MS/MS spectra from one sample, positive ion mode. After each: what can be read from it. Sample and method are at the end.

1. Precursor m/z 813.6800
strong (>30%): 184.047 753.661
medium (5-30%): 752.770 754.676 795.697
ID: Best ion formula, uncertain: C47H94N2O6P+. A better scan would help confirm this. tR 23.6 min.

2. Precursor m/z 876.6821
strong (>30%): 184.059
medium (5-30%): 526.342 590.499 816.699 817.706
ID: Best ion formula, uncertain: C52H95NO7P+. A better scan would help confirm this. tR 23.6 min.

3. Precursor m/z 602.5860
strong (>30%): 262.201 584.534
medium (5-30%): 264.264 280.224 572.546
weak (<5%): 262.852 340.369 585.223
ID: Ion formula C40H76NO2+; adduct and structure open. A better scan would help confirm this. Some main peaks are unassigned, so the spectrum may be mixed. tR 23.6 min.

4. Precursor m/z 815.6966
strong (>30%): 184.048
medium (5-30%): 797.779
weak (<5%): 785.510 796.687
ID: Best ion formula, uncertain: C47H96N2O6P+. tR 23.7 min.

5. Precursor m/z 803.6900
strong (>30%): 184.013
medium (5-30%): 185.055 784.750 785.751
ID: Best ion formula, uncertain: C46H94N2O6P+. What was isolated is the M+2 isotope of that ion. tR 23.8 min.

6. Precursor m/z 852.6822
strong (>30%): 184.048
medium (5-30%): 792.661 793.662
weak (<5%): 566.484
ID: Best ion formula, uncertain: C50H95NO7P+. A better scan would help confirm this. tR 23.9 min.

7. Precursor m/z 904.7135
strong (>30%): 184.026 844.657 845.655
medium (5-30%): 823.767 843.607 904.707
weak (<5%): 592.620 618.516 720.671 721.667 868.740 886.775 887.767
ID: Best ion formula, uncertain: C54H99NO7P+. A better scan would help confirm this. tR 23.9 min.

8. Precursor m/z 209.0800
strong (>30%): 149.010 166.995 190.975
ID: Best ion formula, uncertain: C11H13O4+. A better scan would help confirm this. Some main peaks are unassigned, so the spectrum may be mixed. tR 23.9 min.

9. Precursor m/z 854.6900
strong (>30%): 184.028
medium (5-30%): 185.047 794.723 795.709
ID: Best ion formula, uncertain: C50H95NO7P+. What was isolated is the M+2 isotope of that ion. tR 23.9 min.

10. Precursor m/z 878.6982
strong (>30%): 184.038 [C11H6NO2+] 818.654 [C50H91O6P+•]
medium (5-30%): 592.573 819.676 820.733
weak (<5%): 817.644 [C50H90O6P+ (C2H7NO lost)]
ID: Likely the lipid PC O-44:5 (C52H96NO7P, [M+H]+). A better scan would help confirm this. tR 23.9 min.

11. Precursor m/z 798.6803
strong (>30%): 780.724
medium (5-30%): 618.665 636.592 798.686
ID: Ion formula C47H92NO8+; adduct and structure open. A better scan would help confirm this. Some main peaks are unassigned, so the spectrum may be mixed. tR 23.9 min.

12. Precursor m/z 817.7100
strong (>30%): 184.073 [C5H15NO4P+]
medium (5-30%): 146.982 185.077 186.078 671.633 693.614 [C40H86O6P+ (C7H12N2 lost)]
ID: Best ion formula, uncertain: C47H98N2O6P+. A better scan would help confirm this. tR 24.0 min.

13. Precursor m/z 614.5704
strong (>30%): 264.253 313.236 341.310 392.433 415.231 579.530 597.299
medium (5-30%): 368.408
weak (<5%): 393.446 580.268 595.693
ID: Best ion formula, uncertain: C37H76NO5+. tR 24.1 min.

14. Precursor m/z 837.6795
strong (>30%): 654.616 778.608 [C44H86NNaO6P+ (C3H9N lost)]
medium (5-30%): 146.982 [C2H5NaO4P+]
weak (<5%): 655.623 837.682 [C47H95N2NaO6P+ precursor]
ID: Likely the lipid SM 42:1;O2 (C47H95N2O6P, [M+Na]+). tR 24.1 min.

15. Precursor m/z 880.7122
strong (>30%): 184.028 [C8H9O3P+•]
medium (5-30%): 821.697
weak (<5%): 592.546 697.681 820.735
ID: Best ion formula, uncertain: C52H99NO7P+. A better scan would help confirm this. tR 24.2 min.

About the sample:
Instrument: LTQ Velos ETD
Method: LC-MS/MS lipidomics, positive mode
Run type: pooled QC
Data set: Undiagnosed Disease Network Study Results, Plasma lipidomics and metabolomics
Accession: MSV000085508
